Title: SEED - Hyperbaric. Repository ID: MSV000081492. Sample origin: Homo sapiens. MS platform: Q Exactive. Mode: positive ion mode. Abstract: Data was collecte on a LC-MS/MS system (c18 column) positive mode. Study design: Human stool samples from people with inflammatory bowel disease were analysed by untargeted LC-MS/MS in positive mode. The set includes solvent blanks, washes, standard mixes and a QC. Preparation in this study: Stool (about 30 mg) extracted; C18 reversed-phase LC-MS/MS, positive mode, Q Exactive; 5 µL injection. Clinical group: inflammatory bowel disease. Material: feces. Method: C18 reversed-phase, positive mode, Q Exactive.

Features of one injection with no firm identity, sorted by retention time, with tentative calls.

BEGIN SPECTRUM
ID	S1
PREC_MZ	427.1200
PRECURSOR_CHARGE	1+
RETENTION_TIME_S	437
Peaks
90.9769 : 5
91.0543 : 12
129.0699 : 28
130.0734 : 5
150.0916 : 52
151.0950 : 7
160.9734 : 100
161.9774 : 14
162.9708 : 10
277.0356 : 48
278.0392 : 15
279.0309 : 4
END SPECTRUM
Small ions: 150.0916 C9H12NO+, 129.0699 C10H9+, 91.0543 C7H7+.

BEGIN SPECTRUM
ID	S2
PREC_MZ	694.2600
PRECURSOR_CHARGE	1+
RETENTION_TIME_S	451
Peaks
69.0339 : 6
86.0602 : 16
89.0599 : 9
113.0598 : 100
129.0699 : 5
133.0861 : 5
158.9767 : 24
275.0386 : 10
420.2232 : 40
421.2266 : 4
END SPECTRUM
Formula candidates: C35H40N3O12+ (93% of fragment height). Small ions: 133.0861 C6H13O3+, 129.0699 C10H9+, 113.0598 C6H9O2+, 89.0599 C4H9O2+, 86.0602 C4H8NO+, 69.0339 C4H5O+.

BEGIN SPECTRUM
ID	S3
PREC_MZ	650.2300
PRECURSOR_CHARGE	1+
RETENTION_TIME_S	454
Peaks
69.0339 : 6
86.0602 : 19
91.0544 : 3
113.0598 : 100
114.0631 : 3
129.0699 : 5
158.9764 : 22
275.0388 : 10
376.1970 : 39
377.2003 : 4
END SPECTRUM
Formula candidates: C27H40NO17+ (95% of fragment height). If C27H40NO17+: assigned ions: 376.1970 C17H30NO8+, 275.0388 C10H11O9+, 158.9764 CH3O9+, 129.0699 C10H9+, 113.0598 C6H9O2+, 69.0339 C4H5O+.

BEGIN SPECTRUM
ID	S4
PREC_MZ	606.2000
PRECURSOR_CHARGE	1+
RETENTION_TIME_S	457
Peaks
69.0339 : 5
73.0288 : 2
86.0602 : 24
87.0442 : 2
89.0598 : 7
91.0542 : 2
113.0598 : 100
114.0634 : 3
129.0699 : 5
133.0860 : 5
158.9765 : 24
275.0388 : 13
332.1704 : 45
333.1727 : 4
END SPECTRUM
Formula candidates: C23H37NNaO16+ (94% of fragment height); C25H36NO16+ (94% of fragment height). Small ions: 129.0699 C10H9+, 113.0598 C6H9O2+, 89.0598 C4H9O2+, 86.0602 C4H8NO+, 69.0339 C4H5O+.

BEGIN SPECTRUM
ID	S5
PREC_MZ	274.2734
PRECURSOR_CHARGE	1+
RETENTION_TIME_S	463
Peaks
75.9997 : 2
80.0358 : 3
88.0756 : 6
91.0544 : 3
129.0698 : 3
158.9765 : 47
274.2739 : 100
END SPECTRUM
The ion is C16H36NO2+.

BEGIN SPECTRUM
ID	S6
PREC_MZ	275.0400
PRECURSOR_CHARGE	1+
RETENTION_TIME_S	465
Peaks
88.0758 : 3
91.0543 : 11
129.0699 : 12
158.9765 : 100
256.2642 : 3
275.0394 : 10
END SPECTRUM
Ion formula probably C16H13Cl2+.
Annotated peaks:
- 91.0543 C7H7+
- 129.0699 C10H9+
- 158.9765 C7H5Cl2+
- 275.0394 precursor

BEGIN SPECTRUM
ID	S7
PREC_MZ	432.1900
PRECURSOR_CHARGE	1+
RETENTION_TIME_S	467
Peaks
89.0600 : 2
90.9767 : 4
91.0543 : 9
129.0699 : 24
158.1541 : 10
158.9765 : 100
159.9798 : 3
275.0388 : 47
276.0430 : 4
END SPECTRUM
Small ions: 158.1541 C9H20NO+, 129.0699 C10H9+, 91.0543 C7H7+.

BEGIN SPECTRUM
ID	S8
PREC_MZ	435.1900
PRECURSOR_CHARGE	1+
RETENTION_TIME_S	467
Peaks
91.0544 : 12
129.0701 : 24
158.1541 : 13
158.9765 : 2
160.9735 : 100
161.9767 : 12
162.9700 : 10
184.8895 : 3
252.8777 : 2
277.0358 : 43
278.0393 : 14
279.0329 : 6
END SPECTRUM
Small ions: 158.1541 C9H20NO+, 129.0701 C10H9+, 91.0544 C7H7+.
